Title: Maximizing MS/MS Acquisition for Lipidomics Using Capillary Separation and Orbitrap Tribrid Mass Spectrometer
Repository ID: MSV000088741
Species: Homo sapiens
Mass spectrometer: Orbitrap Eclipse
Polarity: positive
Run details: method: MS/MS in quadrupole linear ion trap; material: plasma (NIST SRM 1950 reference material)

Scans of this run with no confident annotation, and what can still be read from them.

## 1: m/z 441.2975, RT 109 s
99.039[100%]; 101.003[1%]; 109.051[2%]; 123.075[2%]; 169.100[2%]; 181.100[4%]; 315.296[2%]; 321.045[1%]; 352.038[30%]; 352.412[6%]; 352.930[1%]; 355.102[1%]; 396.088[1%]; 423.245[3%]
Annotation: Best ion formula, uncertain: C26H42NaO4+. Much of the strong signal is not assigned to this ion.

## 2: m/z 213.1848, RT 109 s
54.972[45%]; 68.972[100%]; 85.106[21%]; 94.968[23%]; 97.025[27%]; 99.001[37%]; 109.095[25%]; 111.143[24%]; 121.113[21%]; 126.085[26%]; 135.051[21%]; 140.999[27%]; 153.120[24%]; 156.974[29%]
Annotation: Best ion formula, uncertain: C13H25O2+. Much of the strong signal is not assigned to this ion.

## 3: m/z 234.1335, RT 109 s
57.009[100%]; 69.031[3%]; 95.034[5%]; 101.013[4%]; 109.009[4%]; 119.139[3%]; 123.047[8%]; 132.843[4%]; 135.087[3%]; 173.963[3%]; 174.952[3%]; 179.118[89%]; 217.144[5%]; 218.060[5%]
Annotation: Best ion formula, uncertain: C10H20NO5+. This scan alone may not settle the call. Much of the strong signal is not assigned to this ion.

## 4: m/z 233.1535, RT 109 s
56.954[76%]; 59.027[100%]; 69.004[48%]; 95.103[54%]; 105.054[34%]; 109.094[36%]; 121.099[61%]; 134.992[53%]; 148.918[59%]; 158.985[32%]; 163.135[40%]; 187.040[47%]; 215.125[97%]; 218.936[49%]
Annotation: Best ion formula, uncertain: C15H21O2+. Much of the strong signal is not assigned to this ion.

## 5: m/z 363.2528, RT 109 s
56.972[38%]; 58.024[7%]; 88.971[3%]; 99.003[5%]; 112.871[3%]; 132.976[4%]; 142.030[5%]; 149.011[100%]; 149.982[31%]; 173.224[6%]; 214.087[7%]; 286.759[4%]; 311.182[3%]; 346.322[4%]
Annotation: Best ion formula, uncertain: C22H35O4+. Much of the strong signal is not assigned to this ion.

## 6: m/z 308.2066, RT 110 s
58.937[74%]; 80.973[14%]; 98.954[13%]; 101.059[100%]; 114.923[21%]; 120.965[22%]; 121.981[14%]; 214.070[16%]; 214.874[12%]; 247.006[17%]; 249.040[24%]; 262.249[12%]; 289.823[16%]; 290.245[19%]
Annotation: Best ion formula, uncertain: C14H30NO6+.

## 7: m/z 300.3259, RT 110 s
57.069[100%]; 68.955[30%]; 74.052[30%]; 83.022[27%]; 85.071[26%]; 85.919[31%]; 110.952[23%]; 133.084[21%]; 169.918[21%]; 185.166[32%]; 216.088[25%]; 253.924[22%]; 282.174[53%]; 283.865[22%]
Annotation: Best ion formula, uncertain: C19H42NO+. Much of the strong signal is not assigned to this ion.

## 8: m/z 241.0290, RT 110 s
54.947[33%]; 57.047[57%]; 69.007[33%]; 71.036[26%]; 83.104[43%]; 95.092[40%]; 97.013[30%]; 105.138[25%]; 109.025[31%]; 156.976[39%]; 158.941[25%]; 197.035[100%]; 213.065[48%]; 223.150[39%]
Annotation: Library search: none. Formula: undetermined.

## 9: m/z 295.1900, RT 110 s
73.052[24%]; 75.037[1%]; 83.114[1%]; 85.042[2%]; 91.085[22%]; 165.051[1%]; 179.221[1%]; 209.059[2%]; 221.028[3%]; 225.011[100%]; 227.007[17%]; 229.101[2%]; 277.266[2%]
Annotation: Likely siloxane background ion. This scan alone may not settle the call. Estimated probability 0.93.

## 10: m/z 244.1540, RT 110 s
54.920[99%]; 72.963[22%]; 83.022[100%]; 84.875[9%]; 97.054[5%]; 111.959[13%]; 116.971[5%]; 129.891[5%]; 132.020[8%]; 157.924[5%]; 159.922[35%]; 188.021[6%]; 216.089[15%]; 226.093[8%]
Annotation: Ion formula C12H22NO4+; adduct and structure open. This scan alone may not settle the call. Much of the strong signal is not assigned to this ion.

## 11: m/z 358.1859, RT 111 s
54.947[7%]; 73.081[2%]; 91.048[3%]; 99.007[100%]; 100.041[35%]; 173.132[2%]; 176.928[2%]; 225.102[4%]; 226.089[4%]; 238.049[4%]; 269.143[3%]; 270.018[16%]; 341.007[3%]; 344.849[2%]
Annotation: Best ion formula, uncertain: C17H28NO7+. Estimated probability 0.57.
Annotated peaks: 99.007 C4H3O3+

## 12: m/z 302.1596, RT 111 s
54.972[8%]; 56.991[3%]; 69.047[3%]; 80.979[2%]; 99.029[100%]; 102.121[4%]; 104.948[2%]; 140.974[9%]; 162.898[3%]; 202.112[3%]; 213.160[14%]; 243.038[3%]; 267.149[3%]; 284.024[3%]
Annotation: Ion formula C14H24NO6+; adduct and structure open. This scan alone may not settle the call.

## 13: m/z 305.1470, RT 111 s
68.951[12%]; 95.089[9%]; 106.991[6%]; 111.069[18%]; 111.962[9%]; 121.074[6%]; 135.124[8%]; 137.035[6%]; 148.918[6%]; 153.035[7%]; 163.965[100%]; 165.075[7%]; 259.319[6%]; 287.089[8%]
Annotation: Best ion formula, uncertain: C14H22N2NaO4+. This ion alone may not settle the call. Much of the strong signal is not assigned to this ion.

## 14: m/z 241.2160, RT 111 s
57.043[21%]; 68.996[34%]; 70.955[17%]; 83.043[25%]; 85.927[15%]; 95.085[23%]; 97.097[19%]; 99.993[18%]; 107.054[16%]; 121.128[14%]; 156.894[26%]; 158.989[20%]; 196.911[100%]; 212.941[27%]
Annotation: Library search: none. Formula: undetermined.

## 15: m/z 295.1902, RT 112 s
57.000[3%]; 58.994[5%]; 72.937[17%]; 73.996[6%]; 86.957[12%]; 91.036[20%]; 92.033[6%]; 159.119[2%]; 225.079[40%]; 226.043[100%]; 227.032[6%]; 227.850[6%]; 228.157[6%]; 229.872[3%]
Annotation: Likely siloxane background ion. This scan alone may not settle the call. Estimated probability 0.93.

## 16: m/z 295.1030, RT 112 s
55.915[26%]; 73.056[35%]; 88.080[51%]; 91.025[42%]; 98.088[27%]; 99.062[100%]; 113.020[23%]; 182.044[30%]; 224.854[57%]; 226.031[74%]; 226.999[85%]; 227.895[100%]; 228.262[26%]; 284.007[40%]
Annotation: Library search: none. Formula: undetermined.

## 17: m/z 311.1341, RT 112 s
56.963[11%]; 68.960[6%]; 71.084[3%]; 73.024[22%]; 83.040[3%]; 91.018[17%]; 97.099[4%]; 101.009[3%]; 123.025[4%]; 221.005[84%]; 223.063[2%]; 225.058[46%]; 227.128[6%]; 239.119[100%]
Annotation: Likely siloxane background ion. This scan alone may not settle the call. Estimated probability 0.93.

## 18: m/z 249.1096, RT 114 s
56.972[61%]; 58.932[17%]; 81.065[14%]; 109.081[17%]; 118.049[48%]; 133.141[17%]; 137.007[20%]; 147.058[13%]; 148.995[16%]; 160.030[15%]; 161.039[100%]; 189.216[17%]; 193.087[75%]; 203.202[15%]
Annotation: Best ion formula, uncertain: C12H18NaO4+. This ion alone may not settle the call. Much of the strong signal is not assigned to this ion.

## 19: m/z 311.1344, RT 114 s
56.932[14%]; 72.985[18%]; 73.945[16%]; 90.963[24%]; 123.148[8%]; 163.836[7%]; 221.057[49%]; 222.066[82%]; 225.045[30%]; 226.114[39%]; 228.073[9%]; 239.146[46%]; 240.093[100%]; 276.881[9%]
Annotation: Likely siloxane background ion. This scan alone may not settle the call. Estimated probability 0.93.

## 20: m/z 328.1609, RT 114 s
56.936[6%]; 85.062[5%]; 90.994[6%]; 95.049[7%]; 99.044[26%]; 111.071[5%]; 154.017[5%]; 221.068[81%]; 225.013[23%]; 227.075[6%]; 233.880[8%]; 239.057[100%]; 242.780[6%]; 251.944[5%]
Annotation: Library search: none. Formula: undetermined.

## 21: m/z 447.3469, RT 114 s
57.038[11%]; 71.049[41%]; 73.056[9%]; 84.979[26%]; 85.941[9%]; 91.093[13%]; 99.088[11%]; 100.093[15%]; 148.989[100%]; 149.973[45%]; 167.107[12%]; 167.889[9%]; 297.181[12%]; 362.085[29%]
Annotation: Best ion formula, uncertain: C28H47O4+. Much of the strong signal is not assigned to this ion.

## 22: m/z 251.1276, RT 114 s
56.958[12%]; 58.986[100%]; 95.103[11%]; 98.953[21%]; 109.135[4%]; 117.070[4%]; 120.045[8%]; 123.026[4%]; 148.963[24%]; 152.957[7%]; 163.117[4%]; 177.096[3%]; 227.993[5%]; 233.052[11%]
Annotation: Ion formula C14H19O4+; adduct and structure open. This scan alone may not settle the call. Much of the strong signal is not assigned to this ion.

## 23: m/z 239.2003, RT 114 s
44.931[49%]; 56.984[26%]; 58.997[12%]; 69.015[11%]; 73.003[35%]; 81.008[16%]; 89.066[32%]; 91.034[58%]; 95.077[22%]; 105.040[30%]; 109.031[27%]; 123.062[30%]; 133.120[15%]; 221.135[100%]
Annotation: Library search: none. Formula: undetermined.

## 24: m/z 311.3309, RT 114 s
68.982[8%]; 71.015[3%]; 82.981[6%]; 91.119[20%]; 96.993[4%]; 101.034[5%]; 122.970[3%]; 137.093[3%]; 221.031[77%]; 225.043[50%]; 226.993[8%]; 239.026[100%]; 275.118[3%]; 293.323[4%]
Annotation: Likely siloxane background ion. This scan alone may not settle the call. Estimated probability 0.93.

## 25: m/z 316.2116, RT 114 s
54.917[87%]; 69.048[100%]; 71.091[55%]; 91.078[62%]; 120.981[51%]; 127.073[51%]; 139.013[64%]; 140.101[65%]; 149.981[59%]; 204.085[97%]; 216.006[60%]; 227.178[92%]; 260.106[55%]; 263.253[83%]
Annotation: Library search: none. Formula: undetermined.

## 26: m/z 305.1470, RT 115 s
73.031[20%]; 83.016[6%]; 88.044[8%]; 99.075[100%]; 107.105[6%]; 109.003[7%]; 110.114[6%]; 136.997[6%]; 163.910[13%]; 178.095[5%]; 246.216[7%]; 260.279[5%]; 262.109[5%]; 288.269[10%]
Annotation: Best ion formula, uncertain: C14H22N2NaO4+. This ion alone may not settle the call.

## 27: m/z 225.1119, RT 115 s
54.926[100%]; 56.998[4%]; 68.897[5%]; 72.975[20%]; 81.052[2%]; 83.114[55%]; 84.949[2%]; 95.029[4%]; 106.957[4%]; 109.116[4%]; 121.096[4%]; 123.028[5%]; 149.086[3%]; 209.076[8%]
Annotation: Ion formula C12H17O4+; adduct and structure open. This scan alone may not settle the call. Much of the strong signal is not assigned to this ion.

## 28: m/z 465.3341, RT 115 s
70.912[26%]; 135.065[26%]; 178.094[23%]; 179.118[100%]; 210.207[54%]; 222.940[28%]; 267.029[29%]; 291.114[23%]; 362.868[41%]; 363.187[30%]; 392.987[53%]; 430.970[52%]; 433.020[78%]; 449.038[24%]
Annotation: Best ion formula, uncertain: C26H50KO4+. This ion alone may not settle the call. Much of the strong signal is not assigned to this ion.

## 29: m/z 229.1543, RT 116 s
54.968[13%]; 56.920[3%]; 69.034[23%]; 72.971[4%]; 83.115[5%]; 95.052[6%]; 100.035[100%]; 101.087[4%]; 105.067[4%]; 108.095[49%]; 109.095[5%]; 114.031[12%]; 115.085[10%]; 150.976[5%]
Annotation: Best ion formula, uncertain: C11H21N2O3+. This scan alone may not settle the call. Much of the strong signal is not assigned to this ion.
